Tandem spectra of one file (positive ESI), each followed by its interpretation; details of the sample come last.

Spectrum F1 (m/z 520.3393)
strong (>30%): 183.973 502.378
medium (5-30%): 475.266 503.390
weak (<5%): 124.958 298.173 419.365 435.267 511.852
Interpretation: Ion formula probably C26H51NO7P+. This ion alone may not settle the call. Much of the strong signal is not assigned to this ion. RT 15.9 min.

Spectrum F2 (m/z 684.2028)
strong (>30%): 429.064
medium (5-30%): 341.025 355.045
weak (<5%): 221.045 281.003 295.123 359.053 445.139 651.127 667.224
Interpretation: Reads as siloxane background ion. This scan alone may not settle the call. Estimated probability 0.93. RT 16.0 min.

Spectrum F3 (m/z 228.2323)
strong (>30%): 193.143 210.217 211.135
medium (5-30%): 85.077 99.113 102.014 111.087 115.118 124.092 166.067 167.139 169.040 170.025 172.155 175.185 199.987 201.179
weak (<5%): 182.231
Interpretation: Ion formula probably C14H30NO+. Much of the strong signal is not assigned to this ion. RT 16.0 min.

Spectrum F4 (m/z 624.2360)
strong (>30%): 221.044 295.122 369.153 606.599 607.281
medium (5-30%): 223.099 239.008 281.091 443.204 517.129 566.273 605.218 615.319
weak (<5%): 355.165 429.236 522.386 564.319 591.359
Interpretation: Reads as siloxane background ion. This scan alone may not settle the call. Estimated probability 0.93. RT 16.0 min.

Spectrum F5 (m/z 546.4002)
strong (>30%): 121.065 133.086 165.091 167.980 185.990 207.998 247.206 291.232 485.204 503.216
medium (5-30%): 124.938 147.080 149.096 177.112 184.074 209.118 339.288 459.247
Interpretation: Likely formula C29H52O8 ([M+NH4]+, ion C29H56NO8+). This scan alone may not settle the call. Estimated probability 0.85. RT 16.0 min.
Annotated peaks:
121.065 C8H9O+
147.080 C10H11O+
149.096 C10H13O+
165.091 C10H13O2+
184.074 C9H12O4+•
209.118 C12H17O3+
247.206 C17H27O+
291.232 C19H31O2+
339.288 C21H39O3+
Possible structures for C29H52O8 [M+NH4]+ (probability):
CCCCCCCCCc1ccc(OCCOCCOCCOCCOCCOCCOCCO)cc1, p=36%
CCCCCCCCCc1ccccc1OCCOCCOCCOCCOCCOCCOCCO, p=6%
none of these, p=58%

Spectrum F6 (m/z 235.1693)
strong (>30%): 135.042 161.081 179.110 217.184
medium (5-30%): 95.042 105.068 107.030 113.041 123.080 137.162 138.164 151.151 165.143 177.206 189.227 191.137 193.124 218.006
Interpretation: Ion formula probably C15H23O2+. Much of the strong signal is not assigned to this ion. RT 16.2 min.

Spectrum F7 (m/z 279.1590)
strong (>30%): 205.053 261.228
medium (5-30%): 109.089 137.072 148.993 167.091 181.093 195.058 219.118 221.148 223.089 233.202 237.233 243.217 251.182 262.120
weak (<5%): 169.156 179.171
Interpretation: Ion formula C16H23O4+; adduct and structure open. This scan alone may not settle the call. Much of the strong signal is not assigned to this ion. RT 16.2 min.

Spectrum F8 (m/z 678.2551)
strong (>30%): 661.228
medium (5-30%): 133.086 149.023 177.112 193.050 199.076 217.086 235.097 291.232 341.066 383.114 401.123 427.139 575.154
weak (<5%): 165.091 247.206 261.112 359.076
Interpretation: Likely formula C36H36O12 ([M+NH4]+, ion C36H40NO12+). Estimated probability 0.71. RT 16.2 min.
Annotated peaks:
133.086 C6H13O3+
149.023 C8H5O3+
165.091 C10H13O2+
177.112 C8H17O4+
193.050 C10H9O4+
199.076 C13H11O2+
217.086 C13H13O3+
235.097 C13H15O4+
247.206 C17H27O+
291.232 C19H31O2+
341.066 C18H13O7+
359.076 C18H15O8+
383.114 C21H19O7+
401.123 C21H21O8+
427.139 C23H23O8+
575.154 C31H27O11+ (loss of C5H13NO)
661.228 C36H37O12+ (loss of NH3)
Possible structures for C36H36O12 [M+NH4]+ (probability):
CC1(C)COC(=O)c2ccc(cc2)C(=O)OCCOC(=O)c2ccc(cc2)C(=O)OCC(C)(C)COC(=O)c2ccc(cc2)C(=O)OC1 (in silico), p=6%
CC1(C)COC(=O)c2cccc(c2)C(=O)OCCOC(=O)c2cccc(c2)C(=O)OCC(C)(C)COC(=O)c2cccc(c2)C(=O)OC1 (in silico), p=5%
none of these, p=89%

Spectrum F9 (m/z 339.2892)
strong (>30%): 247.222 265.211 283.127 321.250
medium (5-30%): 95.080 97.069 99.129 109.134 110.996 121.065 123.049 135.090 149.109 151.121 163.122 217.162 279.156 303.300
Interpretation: Ion formula C21H39O3+; adduct and structure open. This scan alone may not settle the call. Much of the strong signal is not assigned to this ion. RT 16.3 min.

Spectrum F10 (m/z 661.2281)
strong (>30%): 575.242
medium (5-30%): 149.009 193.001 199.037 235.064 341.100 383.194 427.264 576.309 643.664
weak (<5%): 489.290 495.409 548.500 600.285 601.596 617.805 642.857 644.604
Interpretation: Ion formula probably C36H37O12+. This scan alone may not settle the call. Much of the strong signal is not assigned to this ion. RT 16.3 min.

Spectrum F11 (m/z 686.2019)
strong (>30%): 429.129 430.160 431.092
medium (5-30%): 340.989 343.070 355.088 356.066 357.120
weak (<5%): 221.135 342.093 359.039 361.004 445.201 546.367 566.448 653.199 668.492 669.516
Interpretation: Reads as siloxane background ion. This scan alone may not settle the call. Estimated probability 0.93. RT 16.4 min.

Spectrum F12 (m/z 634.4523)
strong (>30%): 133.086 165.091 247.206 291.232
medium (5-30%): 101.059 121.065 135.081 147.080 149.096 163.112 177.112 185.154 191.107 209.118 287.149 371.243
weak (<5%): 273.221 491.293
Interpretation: [M+NH4]+ of C33H60O10; best candidate, uncertain: Nonoxynol-9, CCCCCCCCCc1ccc(OCCOCCOCCOCCOCCOCCOCCOCCOCCO)cc1. Likely class: Phenol ethers. Estimated probability 0.51. RT 16.4 min.
Annotated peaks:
101.059 C5H9O2+
121.065 C8H9O+
133.086 C6H13O3+
135.081 C9H11O+
147.080 C10H11O+
149.096 C10H13O+
163.112 C11H15O+
165.091 C10H13O2+
177.112 C8H17O4+
185.154 C11H21O2+
191.107 C12H15O2+
209.118 C12H17O3+
247.206 C17H27O+
273.221 C19H29O+
287.149 C14H23O6+
291.232 C19H31O2+
371.243 C20H35O6+
Possible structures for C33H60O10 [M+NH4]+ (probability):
Nonoxynol-9, CCCCCCCCCc1ccc(OCCOCCOCCOCCOCCOCCOCCOCCOCCO)cc1, p=51%
CCC(C)CCC(CC)c1ccc(OCCOCCOCCOCCOCCOCCOCCOCCOCCO)cc1, p=7%
CCC(C)CC(C)(CC)c1ccc(OCCOCCOCCOCCOCCOCCOCCOCCOCCO)cc1, p=6%
CCCCCCC(C)(C)c1ccc(OCCOCCOCCOCCOCCOCCOCCOCCOCCO)cc1, p=5%
none of these, p=31%

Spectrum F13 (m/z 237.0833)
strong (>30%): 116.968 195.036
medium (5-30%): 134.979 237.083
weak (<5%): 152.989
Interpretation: Probably not a sample metabolite as such: calcium adduct ion, CaC8H21O3S+. Estimated probability 0.93. RT 16.5 min.

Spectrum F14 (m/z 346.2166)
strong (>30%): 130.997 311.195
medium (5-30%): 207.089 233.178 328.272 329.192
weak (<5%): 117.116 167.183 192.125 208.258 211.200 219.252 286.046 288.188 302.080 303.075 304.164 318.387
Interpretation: Ion formula probably C24H28NO+. This scan alone may not settle the call. Much of the strong signal is not assigned to this ion. RT 16.5 min.

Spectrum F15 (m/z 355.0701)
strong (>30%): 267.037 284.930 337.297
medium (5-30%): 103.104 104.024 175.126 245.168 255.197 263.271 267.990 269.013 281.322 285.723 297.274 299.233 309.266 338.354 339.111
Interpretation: Reads as siloxane background ion. This scan alone may not settle the call. Estimated probability 0.93. RT 16.6 min.

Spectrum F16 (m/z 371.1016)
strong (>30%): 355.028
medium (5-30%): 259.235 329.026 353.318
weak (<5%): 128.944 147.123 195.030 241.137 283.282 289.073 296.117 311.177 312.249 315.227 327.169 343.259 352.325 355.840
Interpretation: Reads as siloxane background ion. This scan alone may not settle the call. Estimated probability 0.93. RT 16.6 min.

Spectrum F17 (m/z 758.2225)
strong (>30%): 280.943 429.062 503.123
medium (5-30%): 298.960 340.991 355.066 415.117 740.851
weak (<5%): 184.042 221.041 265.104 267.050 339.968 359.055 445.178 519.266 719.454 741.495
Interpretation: Reads as siloxane background ion. This scan alone may not settle the call. Estimated probability 0.93. RT 16.7 min.

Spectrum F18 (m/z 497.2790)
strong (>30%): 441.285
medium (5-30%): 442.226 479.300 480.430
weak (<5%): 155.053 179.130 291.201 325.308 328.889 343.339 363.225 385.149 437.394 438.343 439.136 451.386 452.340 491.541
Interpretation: Ion formula probably C28H43NaO4P+. This ion alone may not settle the call. RT 16.8 min.

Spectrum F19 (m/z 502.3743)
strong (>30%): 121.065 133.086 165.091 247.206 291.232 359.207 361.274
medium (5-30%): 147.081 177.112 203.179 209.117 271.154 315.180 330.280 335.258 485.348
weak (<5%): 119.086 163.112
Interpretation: [M+NH4]+ of C27H48O7; a weak lead is CCCCCCCCCc1ccc(OCCOCCOCCOCCOCCOCCO)cc1 or something close to it. Likely class: Benzene and substituted derivatives. Estimated probability 0.51. RT 16.9 min.
Annotated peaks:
119.086 C9H11+
121.065 C8H9O+
147.081 C10H11O+
163.112 C11H15O+
165.091 C10H13O2+
203.179 C15H23+
209.117 C12H17O3+
247.206 C17H27O+
271.154 C14H23O5+
315.180 C16H27O6+ (loss of C11H25NO)
359.207 C18H31O7+ (loss of C9H21N)
485.348 C27H49O7+ (loss of NH3)
Possible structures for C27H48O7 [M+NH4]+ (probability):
CCCCCCCCCc1ccc(OCCOCCOCCOCCOCCOCCO)cc1, p=37%
CCCCCCC(C)(C)c1ccc(OCCOCCOCCOCCOCCOCCO)cc1, p=29%
CCC(C)CCC(CC)c1ccc(OCCOCCOCCOCCOCCOCCO)cc1, p=4%
none of these, p=30%

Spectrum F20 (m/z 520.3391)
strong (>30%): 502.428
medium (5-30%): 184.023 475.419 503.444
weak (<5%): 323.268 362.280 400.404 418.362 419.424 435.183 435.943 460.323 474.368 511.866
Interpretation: Ion formula C26H51NO7P+; adduct and structure open. This scan alone may not settle the call. Much of the strong signal is not assigned to this ion. RT 17.0 min.

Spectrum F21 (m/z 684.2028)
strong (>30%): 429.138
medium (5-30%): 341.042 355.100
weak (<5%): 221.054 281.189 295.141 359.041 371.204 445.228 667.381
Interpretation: Reads as siloxane background ion. This scan alone may not settle the call. Estimated probability 0.93. RT 17.0 min.

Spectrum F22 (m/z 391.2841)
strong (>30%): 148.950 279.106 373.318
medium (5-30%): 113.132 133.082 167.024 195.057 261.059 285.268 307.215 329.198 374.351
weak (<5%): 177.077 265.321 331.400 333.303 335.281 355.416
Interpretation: Ion formula probably C24H39O4+. This scan alone may not settle the call. Much of the strong signal is not assigned to this ion. RT 17.1 min.

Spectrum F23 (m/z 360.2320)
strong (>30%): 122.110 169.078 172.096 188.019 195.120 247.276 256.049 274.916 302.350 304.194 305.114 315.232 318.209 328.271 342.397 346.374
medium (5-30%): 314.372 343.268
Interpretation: No annotation. RT 17.1 min.

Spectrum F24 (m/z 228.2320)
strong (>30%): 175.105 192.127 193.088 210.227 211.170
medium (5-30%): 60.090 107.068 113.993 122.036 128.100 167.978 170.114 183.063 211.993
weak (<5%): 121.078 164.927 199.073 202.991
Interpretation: Ion formula probably C14H30NO+. This scan alone may not settle the call. RT 17.1 min.

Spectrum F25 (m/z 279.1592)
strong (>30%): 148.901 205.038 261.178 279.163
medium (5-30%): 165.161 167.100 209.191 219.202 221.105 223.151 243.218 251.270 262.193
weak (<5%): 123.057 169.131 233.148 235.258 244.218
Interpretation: Ion formula C16H23O4+; adduct and structure open. This scan alone may not settle the call. Much of the strong signal is not assigned to this ion. RT 17.2 min.

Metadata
Organism or sample type: Homo sapiens
MS platform: LTQ Orbitrap Velos
Treatment: MERS-CoV delta16 mutant infection
Material: Calu-3 2B4 cells
Time: 0 hours
Method: lipidomics, positive mode
Title: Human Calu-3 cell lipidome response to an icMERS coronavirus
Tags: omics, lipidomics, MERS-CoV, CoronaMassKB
